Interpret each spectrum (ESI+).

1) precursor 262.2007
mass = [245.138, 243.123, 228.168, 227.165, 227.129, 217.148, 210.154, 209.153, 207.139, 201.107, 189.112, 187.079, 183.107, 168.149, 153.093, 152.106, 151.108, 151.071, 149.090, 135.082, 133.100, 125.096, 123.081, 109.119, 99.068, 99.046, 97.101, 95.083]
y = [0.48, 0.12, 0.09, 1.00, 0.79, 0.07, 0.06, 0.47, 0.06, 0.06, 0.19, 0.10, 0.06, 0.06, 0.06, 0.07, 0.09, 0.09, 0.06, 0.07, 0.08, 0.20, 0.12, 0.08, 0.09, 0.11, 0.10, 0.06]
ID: Ion C13H28NO4+, likely [M+NH4]+ of C13H24O4; structure open. This scan alone may not settle the call. tR 180 s.
Candidates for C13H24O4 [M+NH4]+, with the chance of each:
- Brassylic acid, O=C(O)CCCCCCCCCCCC(=O)O, p=17%
- not listed, p=83%
Peak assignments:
- 227.165: C13H23O3+ loss of H2O + NH3
- 209.153: C13H21O2+ loss of 2 H2O + NH3
- 189.112: C9H17O4+ loss of C4H11N
- 135.082: C9H11O+ loss of C4H17NO3
- 133.100: C10H13+ loss of C3H15NO4
- 125.096: C8H13O+ loss of C5H15NO3
- 123.081: C8H11O+ loss of C5H17NO3
- 99.046: C5H7O2+ loss of C8H21NO2
- 97.101: C7H13+ loss of C6H15NO4

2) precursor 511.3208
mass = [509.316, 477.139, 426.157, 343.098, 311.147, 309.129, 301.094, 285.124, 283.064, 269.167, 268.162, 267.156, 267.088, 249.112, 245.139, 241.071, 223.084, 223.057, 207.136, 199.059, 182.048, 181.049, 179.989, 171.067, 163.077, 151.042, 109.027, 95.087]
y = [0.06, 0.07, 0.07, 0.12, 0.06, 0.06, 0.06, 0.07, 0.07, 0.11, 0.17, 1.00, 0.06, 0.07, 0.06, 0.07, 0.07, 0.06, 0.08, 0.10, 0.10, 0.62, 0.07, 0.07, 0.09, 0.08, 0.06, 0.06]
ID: The ion is C26H48NaO8+. This scan alone may not settle the call. tR 181 s.
Peak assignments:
- 311.147: C14H24NaO6+
- 309.129: C14H22NaO6+
- 267.156: C13H24NaO4+
- 223.084: C8H15O7+
- 223.057: C9H12NaO5+
- 163.077: C10H11O2+
- 95.087: C7H11+

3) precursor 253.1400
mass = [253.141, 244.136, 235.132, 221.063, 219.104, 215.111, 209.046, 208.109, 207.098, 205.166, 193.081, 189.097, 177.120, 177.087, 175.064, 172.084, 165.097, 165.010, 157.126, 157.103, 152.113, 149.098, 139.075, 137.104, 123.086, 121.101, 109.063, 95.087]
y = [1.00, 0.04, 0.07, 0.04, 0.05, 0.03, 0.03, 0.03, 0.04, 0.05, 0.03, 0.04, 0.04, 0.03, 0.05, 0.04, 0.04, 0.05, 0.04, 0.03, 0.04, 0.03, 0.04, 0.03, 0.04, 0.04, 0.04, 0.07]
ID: Ion formula probably C12H22NaO4+. This scan alone may not settle the call. tR 183 s.

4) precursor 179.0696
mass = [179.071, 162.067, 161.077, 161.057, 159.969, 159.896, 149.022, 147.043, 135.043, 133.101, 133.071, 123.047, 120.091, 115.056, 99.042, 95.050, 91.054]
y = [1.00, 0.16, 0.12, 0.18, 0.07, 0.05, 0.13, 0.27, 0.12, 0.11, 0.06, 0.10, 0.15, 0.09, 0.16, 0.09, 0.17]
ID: Ion C10H11O3+, likely [M+H]+ of C10H10O3; structure open. tR 182 s.
Candidates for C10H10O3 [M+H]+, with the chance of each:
- Coniferyl aldehyde, COc1cc(C=CC=O)ccc1O, p=44%
- 2-methoxy-6-prop-2-enylcyclohexa-2,5-diene-1,4-dione, C=CCC1=CC(=O)C=C(OC)C1=O, p=6%
- 2-methoxy-5-prop-2-enylcyclohexa-2,5-diene-1,4-dione, C=CCC1=CC(=O)C(OC)=CC1=O, p=3%
- not listed, p=47%
Peak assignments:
- 179.071: precursor
- 149.022: C8H5O3+ loss of C2H6
- 147.043: C9H7O2+ loss of CH4O
- 135.043: C8H7O2+ loss of C2H4O
- 115.056: C9H7+ loss of CH2O2 + H2O
- 99.042: C5H7O2+ loss of C5H4O
- 95.050: C6H7O+ loss of C4H4O2
- 91.054: C7H7+ loss of C3H4O3

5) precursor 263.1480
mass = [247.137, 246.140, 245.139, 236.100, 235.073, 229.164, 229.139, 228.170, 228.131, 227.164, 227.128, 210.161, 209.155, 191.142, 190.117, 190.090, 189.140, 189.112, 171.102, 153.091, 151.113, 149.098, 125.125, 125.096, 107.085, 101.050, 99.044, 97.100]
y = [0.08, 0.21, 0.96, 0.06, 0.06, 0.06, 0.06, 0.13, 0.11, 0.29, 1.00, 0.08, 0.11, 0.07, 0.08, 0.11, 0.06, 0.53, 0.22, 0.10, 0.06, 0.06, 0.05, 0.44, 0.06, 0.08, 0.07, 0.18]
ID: Tentatively the lipid MG 9:1;O2 (C12H22O6, [M+H]+). tR 181 s.
Peak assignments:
- 245.139: C12H21O5+ loss of H2O
- 227.128: C12H19O4+ loss of 2 H2O
- 189.112: C9H17O4+ loss of C3H6O2
- 171.102: C9H15O3+ loss of C3H8O3
- 153.091: C9H13O2+ loss of C3H10O4
- 151.113: C10H15O+ loss of C2H8O5
- 149.098: C10H13O+ loss of C2H10O5
- 125.096: C8H13O+ loss of C4H10O5
- 107.085: C8H11+ loss of C4H12O6
- 99.044: C5H7O2+ loss of C7H16O4
- 97.100: C7H13+ loss of C5H10O6

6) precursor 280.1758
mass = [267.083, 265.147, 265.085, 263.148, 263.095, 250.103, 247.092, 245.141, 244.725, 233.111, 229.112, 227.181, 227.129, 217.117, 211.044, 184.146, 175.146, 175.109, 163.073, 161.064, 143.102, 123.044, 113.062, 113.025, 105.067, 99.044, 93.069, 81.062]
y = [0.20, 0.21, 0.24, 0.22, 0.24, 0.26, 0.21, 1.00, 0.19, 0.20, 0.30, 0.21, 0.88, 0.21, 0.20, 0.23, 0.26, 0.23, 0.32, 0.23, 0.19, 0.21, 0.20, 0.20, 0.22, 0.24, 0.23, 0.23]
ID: Ion formula probably C12H26NO6+. This scan alone may not settle the call. Much of the strong signal is not assigned to this ion. tR 182 s.

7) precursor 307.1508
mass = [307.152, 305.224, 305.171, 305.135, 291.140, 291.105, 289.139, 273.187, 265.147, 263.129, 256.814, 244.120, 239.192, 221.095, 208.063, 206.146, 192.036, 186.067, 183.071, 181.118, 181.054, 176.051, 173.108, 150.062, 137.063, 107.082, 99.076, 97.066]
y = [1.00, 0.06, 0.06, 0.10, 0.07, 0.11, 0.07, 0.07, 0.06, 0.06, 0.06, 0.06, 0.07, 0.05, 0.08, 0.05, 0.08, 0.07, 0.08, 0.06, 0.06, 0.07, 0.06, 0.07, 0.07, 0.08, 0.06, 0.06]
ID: Ion formula probably C17H23O5+. This scan alone may not settle the call. tR 184 s.

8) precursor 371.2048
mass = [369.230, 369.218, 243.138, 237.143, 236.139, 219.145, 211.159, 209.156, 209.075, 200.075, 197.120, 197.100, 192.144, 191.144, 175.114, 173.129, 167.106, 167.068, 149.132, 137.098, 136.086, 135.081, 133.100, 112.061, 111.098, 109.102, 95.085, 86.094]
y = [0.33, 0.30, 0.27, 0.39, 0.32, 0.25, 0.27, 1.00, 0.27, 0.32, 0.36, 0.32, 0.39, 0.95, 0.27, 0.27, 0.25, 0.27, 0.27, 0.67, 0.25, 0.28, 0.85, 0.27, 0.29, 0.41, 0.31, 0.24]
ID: Ion formula probably C19H31O7+. tR 183 s.
Peak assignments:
- 243.138: C16H19O2+ loss of C3H12O5
- 209.156: C13H21O2+ loss of C6H10O5
- 197.120: C11H17O3+ loss of C8H14O4
- 197.100: C7H17O6+ loss of C12H14O
- 191.144: C13H19O+ loss of C6H12O6
- 167.106: C10H15O2+
- 167.068: C9H11O3+
- 149.132: C11H17+
- 135.081: C9H11O+
- 133.100: C10H13+
- 109.102: C8H13+
- 95.085: C7H11+

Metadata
Instrument: maXis
Run details: method: reverse phase C18, positive ESI, Maxis Impact II; run type: blank
Data set: Lululemon clothes study
Repository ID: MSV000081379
